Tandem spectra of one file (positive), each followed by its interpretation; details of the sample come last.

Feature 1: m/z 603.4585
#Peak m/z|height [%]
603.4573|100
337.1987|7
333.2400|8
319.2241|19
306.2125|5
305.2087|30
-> Ion formula probably C35H64NaO6+. Elutes at 19.4 min.
Annotated peaks: 305.2087: C17H30NaO3+ | 319.2241: C18H32NaO3+ | 333.2400: C19H34NaO3+ | 337.1987: C17H30NaO5+ | 603.4573: C35H64NaO6+ precursor

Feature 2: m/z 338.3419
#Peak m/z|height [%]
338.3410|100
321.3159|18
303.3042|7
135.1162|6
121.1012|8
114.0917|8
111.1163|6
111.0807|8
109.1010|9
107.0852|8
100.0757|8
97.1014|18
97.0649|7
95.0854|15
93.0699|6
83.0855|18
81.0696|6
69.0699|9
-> Ion C22H44NO+, likely [M+H]+ of C22H43NO; structure open. Likely class: Fatty Acyls. (p = 0.95). Elutes at 19.4 min.
Annotated peaks: 69.0699: C5H9+ | 81.0696: C6H9+ | 83.0855: C6H11+ | 93.0699: C7H9+ | 95.0854: C7H11+ | 97.0649: C6H9O+ | 97.1014: C7H13+ | 100.0757: C5H10NO+ | 107.0852: C8H11+ | 109.1010: C8H13+ | 111.0807: C7H11O+ | 111.1163: C8H15+ | 114.0917: C6H12NO+ | 121.1012: C9H13+ | 135.1162: C10H15+ | 303.3042: C22H39+ | 321.3159: C22H41O+ | 338.3410: C22H44NO+ precursor

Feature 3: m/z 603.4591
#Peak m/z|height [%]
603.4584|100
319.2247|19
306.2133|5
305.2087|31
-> Ion formula probably C35H64NaO6+. Elutes at 19.4 min.
Annotated peaks: 305.2087: C17H30NaO3+ | 319.2247: C18H32NaO3+ | 603.4584: C35H64NaO6+ precursor

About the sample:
Source: Pseudoalteromonas
Acquired on: impact II
Sample: extract: fresh (wet) material; material: bacterial culture from coral isolate
